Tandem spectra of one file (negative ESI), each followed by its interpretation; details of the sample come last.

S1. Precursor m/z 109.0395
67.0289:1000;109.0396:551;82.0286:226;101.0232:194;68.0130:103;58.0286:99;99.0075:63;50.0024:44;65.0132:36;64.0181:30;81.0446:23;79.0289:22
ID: Losses from the precursor: HCN to 82.0286, C2H2O to 67.0289. Fragments with one fitting formula: 82.0286 C4H4NO-, 68.0130 C3H2NO-, 67.0289 C3H3N2-. No formula scored well. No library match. tR 607 s. Energy setting: 35.

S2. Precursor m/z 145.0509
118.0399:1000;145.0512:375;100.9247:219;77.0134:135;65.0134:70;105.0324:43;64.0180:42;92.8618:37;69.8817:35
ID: Tentative composition C7H5N4-. tR 589 s. Energy setting: 35.
Assigned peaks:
- m/z 145.0512 precursor
- m/z 118.0399 C6H4N3- (loss of HCN)
- m/z 77.0134 C4HN2- (loss of C3H4N2)
- m/z 65.0134 C3HN2- (loss of C4H4N2)
- m/z 64.0180 C4H2N- (loss of C3H3N3)

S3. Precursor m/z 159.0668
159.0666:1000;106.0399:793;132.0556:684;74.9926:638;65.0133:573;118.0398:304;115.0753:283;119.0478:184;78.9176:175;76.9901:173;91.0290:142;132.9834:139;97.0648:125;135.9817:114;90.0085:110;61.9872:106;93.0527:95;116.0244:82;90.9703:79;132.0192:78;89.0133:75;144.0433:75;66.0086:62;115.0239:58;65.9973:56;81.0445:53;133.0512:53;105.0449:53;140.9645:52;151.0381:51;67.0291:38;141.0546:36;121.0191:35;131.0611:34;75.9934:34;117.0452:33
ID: Tentative composition C8H7N4-. This scan alone may not settle the call. tR 592 s. Energy setting: 35.
Assigned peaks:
- m/z 159.0666 precursor
- m/z 133.0512 C6H5N4- (loss of C2H2)
- m/z 132.0556 C7H6N3- (loss of HCN)
- m/z 119.0478 C6H5N3-•
- m/z 118.0398 C6H4N3- (loss of C2H3N)
- m/z 117.0452 C7H5N2- (loss of CH2N2)
- m/z 106.0399 C5H4N3- (loss of C3H3N)
- m/z 105.0449 C6H5N2- (loss of C2H2N2)
- m/z 91.0290 C5H3N2- (loss of C3H4N2)
- m/z 90.0085 C4N3- (loss of C4H7N)
- m/z 81.0445 C4H5N2- (loss of C4H2N2)
- m/z 67.0291 C3H3N2- (loss of C5H4N2)
- m/z 65.0133 C3HN2- (loss of C5H6N2)

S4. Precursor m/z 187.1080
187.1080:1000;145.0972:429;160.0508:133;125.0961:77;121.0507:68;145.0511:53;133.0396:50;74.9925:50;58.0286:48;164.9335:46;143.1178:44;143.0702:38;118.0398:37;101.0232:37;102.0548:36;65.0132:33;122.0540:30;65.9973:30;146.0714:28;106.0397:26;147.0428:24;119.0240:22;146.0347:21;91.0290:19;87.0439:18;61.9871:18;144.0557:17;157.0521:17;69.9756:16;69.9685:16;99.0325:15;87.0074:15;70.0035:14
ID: Tentatively N-alpha-acetyllysine, CC(=O)NC(CCCCN)C(=O)O (C8H16N2O3, [M-H]-). Likely class: Carboxylic acids and derivatives. tR 608 s. Energy setting: 35.
Assigned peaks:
- m/z 187.1080 precursor
- m/z 145.0972 C6H13N2O2- (loss of C2H2O)
- m/z 143.1178 C7H15N2O- (loss of CO2)
- m/z 143.0702 C7H11O3- (loss of CH4N2)
- m/z 102.0548 C4H8NO2- (loss of C4H7NO)
- m/z 101.0232 C4H5O3- (loss of C4H10N2)
- m/z 91.0290 C5H3N2- (loss of C3H12O3)
- m/z 87.0439 C4H7O2-
- m/z 65.9973 C3NO-
- m/z 65.0132 C3HN2-
- m/z 58.0286 C2H4NO-
Possible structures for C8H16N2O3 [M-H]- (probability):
- N-alpha-acetyllysine, CC(=O)NC(CCCCN)C(=O)O, p=56%
- not listed, p=44%

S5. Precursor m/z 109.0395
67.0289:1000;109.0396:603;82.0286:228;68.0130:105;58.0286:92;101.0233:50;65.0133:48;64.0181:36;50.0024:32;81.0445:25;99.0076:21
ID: Losses from the precursor: HCN to 82.0286, C2H2O to 67.0289. Fragments with one fitting formula: 82.0286 C4H4NO-, 68.0130 C3H2NO-, 67.0289 C3H3N2-. No formula scored well. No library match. tR 596 s. Energy setting: 35.

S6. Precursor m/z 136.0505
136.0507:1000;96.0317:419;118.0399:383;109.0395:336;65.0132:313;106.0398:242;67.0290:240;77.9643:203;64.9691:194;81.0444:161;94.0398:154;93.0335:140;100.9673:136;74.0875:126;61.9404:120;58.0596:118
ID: Tentative composition C6H6N3O-. tR 589 s. Energy setting: 35.
Assigned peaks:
- m/z 136.0507 precursor
- m/z 118.0399 C6H4N3- (loss of H2O)
- m/z 109.0395 C5H5N2O- (loss of HCN)
- m/z 106.0398 C5H4N3- (loss of CH2O)
- m/z 96.0317 C4H4N2O-•
- m/z 94.0398 C4H4N3- (loss of C2H2O)
- m/z 81.0444 C4H5N2- (loss of C2HNO)
- m/z 67.0290 C3H3N2- (loss of C3H3NO)
- m/z 65.0132 C3HN2- (loss of C3H5NO)

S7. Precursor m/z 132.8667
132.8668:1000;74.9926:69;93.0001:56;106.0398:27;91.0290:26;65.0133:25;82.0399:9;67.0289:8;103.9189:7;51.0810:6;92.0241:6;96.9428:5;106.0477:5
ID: No formula scored well. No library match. The spectrum may be mixed. tR 590 s. Energy setting: 35.

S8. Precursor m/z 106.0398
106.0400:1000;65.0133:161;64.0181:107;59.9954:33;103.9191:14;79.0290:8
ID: Fragments with one fitting formula: 79.0290 C4H3N2-, 64.0181 C4H2N-. No formula scored well. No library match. tR 593 s. Energy setting: 35.

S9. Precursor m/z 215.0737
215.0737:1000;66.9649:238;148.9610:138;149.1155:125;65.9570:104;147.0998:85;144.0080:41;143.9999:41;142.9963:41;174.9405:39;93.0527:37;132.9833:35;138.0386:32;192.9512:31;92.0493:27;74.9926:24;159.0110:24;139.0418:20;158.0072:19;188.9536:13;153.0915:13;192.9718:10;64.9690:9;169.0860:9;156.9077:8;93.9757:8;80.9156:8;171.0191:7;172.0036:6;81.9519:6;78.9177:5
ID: No formula scored well. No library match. tR 592 s. Energy setting: 35.

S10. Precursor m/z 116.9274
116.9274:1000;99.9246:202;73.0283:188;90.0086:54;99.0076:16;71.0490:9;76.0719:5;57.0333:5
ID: No formula scored well. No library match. tR 599 s. Energy setting: 35.

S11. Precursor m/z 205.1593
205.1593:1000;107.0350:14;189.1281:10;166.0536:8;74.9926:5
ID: Tentative composition C14H21O-. tR 605 s. Energy setting: 35.

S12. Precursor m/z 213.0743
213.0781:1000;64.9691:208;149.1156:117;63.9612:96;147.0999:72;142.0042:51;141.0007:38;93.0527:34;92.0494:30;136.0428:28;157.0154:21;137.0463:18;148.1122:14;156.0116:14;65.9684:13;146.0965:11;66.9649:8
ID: Fragments with one fitting formula: 146.0965 C10H12N-, 92.0494 C6H6N-. No formula scored well. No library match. The spectrum may be mixed. tR 603 s. Energy setting: 35.

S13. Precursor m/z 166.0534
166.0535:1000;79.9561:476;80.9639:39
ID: Reads as inorganic or metal-containing ion. This scan alone may not settle the call. tR 597 s. Energy setting: 35.

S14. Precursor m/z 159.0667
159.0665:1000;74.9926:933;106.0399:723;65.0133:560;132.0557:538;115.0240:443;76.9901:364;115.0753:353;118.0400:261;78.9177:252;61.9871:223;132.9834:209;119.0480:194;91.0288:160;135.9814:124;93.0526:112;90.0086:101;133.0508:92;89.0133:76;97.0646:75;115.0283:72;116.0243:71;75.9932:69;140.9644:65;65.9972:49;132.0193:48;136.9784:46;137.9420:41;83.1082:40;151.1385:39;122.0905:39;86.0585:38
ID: Tentative composition C8H7N4-. This scan alone may not settle the call. tR 603 s. Energy setting: 35.

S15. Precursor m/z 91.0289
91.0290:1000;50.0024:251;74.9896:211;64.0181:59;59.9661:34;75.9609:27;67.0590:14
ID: Fragments with one fitting formula: 64.0181 C4H2N-. No formula scored well. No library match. The spectrum may be mixed. tR 600 s. Energy setting: 35.

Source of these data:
Acquired on: Q Exactive
Method: HILIC negative mode DDA
Run type: standard
Material: standard mix of compounds in water
Sample: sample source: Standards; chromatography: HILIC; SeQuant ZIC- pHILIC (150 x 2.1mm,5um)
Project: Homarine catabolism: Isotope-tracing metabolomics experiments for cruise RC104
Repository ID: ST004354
